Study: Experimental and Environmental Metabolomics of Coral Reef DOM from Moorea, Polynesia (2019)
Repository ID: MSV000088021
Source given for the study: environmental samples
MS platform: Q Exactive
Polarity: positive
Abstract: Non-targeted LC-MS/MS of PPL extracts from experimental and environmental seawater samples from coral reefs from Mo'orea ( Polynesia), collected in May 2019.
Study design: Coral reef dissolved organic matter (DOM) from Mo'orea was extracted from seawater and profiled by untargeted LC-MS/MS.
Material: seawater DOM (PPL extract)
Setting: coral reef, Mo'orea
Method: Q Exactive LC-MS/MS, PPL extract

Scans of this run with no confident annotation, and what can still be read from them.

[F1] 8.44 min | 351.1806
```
x: 351.1797; ab: 714; annotation: C19H27O6+ precursor
x: 333.2064; ab: 999
x: 333.1696; ab: 953; annotation: C19H25O5+ (loss of H2O)
x: 315.1957; ab: 799
x: 273.1487; ab: 650; annotation: C17H21O3+ (loss of C2H6O3)
x: 231.1382; ab: 679; annotation: C15H19O2+
x: 171.1169; ab: 793; annotation: C13H15+
x: 159.1170; ab: 683; annotation: C12H15+
x: 145.1013; ab: 875; annotation: C11H13+
x: 133.1013; ab: 701; annotation: C10H13+
x: 123.0804; ab: 796; annotation: C8H11O+
x: 121.1013; ab: 924; annotation: C9H13+
x: 119.0856; ab: 854; annotation: C9H11+
x: 109.1013; ab: 802; annotation: C8H13+
x: 107.0856; ab: 989; annotation: C8H11+
x: 95.0856; ab: 853; annotation: C7H11+
x: 93.0700; ab: 661; annotation: C7H9+
x: 81.0701; ab: 878; annotation: C6H9+
```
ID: Likely formula C19H26O6 ([M+H]+, ion C19H27O6+).

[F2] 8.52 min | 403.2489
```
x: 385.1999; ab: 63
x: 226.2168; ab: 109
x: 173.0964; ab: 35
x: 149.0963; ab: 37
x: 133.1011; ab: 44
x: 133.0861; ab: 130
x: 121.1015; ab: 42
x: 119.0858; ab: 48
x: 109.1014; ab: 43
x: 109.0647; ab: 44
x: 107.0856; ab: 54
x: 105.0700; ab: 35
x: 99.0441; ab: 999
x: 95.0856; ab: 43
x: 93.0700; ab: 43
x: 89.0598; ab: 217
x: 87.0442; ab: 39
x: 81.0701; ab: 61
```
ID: Candidate ion formulas, none certain: C24H35O5+ (score 0.57, explains 89%). If C24H35O5+: fragments: 133.1011 C10H13+, 121.1015 C9H13+, 119.0858 C9H11+, 109.1014 C8H13+, 109.0647 C7H9O+, 107.0856 C8H11+, 99.0441 C5H7O2+, 95.0856 C7H11+, 93.0700 C7H9+, 81.0701 C6H9+.

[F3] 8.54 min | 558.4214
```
x: 541.3931; ab: 32
x: 309.2271; ab: 21
x: 291.2176; ab: 39
x: 251.1848; ab: 25
x: 233.1749; ab: 156; annotation: C12H25O4+
x: 175.1331; ab: 460; annotation: C9H19O3+
x: 161.0966; ab: 21
x: 123.0806; ab: 24
x: 117.0911; ab: 999; annotation: C6H13O2+
x: 115.0755; ab: 124; annotation: C6H11O2+
x: 109.1013; ab: 21
x: 105.0701; ab: 21
x: 101.0961; ab: 44; annotation: C6H13O+
x: 99.0806; ab: 55; annotation: C6H11O+
x: 97.0648; ab: 27
x: 95.0854; ab: 20
x: 93.0700; ab: 20
x: 81.0701; ab: 25
```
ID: [M+NH4]+ of C27H56O10; best candidate, uncertain: PPG (9), CC(O)COC(C)COC(C)COC(C)COC(C)COC(C)COC(C)COC(C)COC(C)CO.
Candidates for C27H56O10 [M+NH4]+, with the chance of each: PPG (9), CC(O)COC(C)COC(C)COC(C)COC(C)COC(C)COC(C)COC(C)COC(C)CO 0.66; none of these 0.34

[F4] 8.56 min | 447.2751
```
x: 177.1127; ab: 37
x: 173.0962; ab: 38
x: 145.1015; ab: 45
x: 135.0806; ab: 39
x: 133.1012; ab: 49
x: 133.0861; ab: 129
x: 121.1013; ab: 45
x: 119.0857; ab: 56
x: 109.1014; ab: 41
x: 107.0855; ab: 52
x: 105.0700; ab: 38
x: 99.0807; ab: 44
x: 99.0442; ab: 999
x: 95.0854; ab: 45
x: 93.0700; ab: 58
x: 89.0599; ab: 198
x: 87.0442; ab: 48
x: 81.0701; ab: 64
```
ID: Candidate ion formulas, none certain: C26H39O6+ (score 0.80, explains 100%). The first would be C26H38O6 as [M+H]+. If C26H39O6+: main product ions: 145.1015 C11H13+, 133.1012 C10H13+, 121.1013 C9H13+, 119.0857 C9H11+, 109.1014 C8H13+, 107.0855 C8H11+, 99.0807 C6H11O+, 99.0442 C5H7O2+, 95.0854 C7H11+, 93.0700 C7H9+, 87.0442 C4H7O2+, 81.0701 C6H9+.

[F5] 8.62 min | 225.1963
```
x: 225.1964; ab: 999; annotation: C13H25N2O+ precursor
x: 207.1377; ab: 10
x: 193.1224; ab: 15
x: 165.1278; ab: 13
x: 165.0912; ab: 20
x: 149.0962; ab: 9
x: 149.0599; ab: 31
x: 147.1169; ab: 13
x: 143.1180; ab: 72; annotation: C7H15N2O+ (piece *NC(=O)NC1CCCCC1)
x: 133.1013; ab: 8
x: 121.1013; ab: 10
x: 119.0858; ab: 9
x: 109.1014; ab: 13
x: 107.0856; ab: 9
x: 105.0337; ab: 12
x: 100.1122; ab: 368; annotation: C6H14N+ (piece *NC1CCCCC1)
x: 95.0856; ab: 8
x: 83.0857; ab: 53; annotation: C6H11+ (piece *C1CCCCC1)
```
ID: [M+H]+ of C13H24N2O, probably Dicyclohexylurea, O=C(NC1CCCCC1)NC1CCCCC1.
Candidates for C13H24N2O [M+H]+, with the chance of each: Dicyclohexylurea, O=C(NC1CCCCC1)NC1CCCCC1 0.71; none of these 0.29

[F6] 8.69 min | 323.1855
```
x: 323.1876; ab: 412; annotation: C18H27O5+ precursor
x: 305.1761; ab: 663; annotation: C18H25O4+ (loss of H2O)
x: 288.1682; ab: 368
x: 287.1655; ab: 359; annotation: C18H23O3+ (loss of 2 H2O)
x: 245.1540; ab: 346; annotation: C16H21O2+ (loss of C2H6O3)
x: 186.0843; ab: 641
x: 185.0816; ab: 388; annotation: C9H13O4+
x: 161.0963; ab: 346; annotation: C11H13O+
x: 159.1172; ab: 410; annotation: C12H15+
x: 130.0217; ab: 541
x: 129.0184; ab: 999; annotation: C5H5O4+
x: 123.0805; ab: 348; annotation: C8H11O+
x: 121.1013; ab: 428; annotation: C9H13+
x: 119.0856; ab: 431; annotation: C9H11+
x: 109.1013; ab: 410; annotation: C8H13+
x: 107.0856; ab: 471; annotation: C8H11+
x: 105.0702; ab: 349; annotation: C8H9+
x: 95.0857; ab: 465; annotation: C7H11+
```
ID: Likely formula C18H26O5 ([M+H]+, ion C18H27O5+).

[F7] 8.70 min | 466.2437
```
x: 449.2171; ab: 261; annotation: C24H33O8+ (loss of NH3)
x: 431.2474; ab: 172
x: 431.1988; ab: 224
x: 417.1894; ab: 351; annotation: C23H29O7+ (loss of CH7NO)
x: 413.2395; ab: 172; annotation: C21H35NO7+•
x: 399.1774; ab: 154
x: 371.1858; ab: 221; annotation: C22H27O5+ (loss of C2H9NO3)
x: 299.1283; ab: 999
x: 161.0966; ab: 135; annotation: C11H13O+
x: 145.1014; ab: 132; annotation: C11H13+
x: 135.0806; ab: 341; annotation: C9H11O+
x: 133.1014; ab: 158; annotation: C10H13+
x: 123.0806; ab: 138; annotation: C8H11O+
x: 121.1012; ab: 137; annotation: C9H13+
x: 119.0856; ab: 170; annotation: C9H11+
x: 109.1014; ab: 149; annotation: C8H13+
x: 107.0856; ab: 185; annotation: C8H11+
x: 89.0598; ab: 248; annotation: C4H9O2+
```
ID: Likely formula C24H32O8 ([M+NH4]+, ion C24H36NO8+).

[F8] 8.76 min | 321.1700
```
x: 321.1701; ab: 941; annotation: C18H25O5+ precursor
x: 303.1960; ab: 981
x: 303.1597; ab: 767; annotation: C18H23O4+ (loss of H2O)
x: 285.1851; ab: 518
x: 257.1548; ab: 497; annotation: C17H21O2+ (loss of CH2O2 + H2O)
x: 243.1386; ab: 574; annotation: C16H19O2+ (loss of C2H6O3)
x: 229.1230; ab: 496; annotation: C15H17O2+ (loss of C3H8O3)
x: 173.1328; ab: 547; annotation: C13H17+
x: 159.1171; ab: 573; annotation: C12H15+
x: 145.1015; ab: 547; annotation: C11H13+
x: 133.1017; ab: 555; annotation: C10H13+
x: 123.0806; ab: 641; annotation: C8H11O+
x: 121.1012; ab: 601; annotation: C9H13+
x: 119.0857; ab: 662; annotation: C9H11+
x: 109.1014; ab: 571; annotation: C8H13+
x: 107.0856; ab: 999; annotation: C8H11+
x: 95.0856; ab: 625; annotation: C7H11+
x: 93.0700; ab: 508; annotation: C7H9+
```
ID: Likely formula C18H24O5 ([M+H]+, ion C18H25O5+).
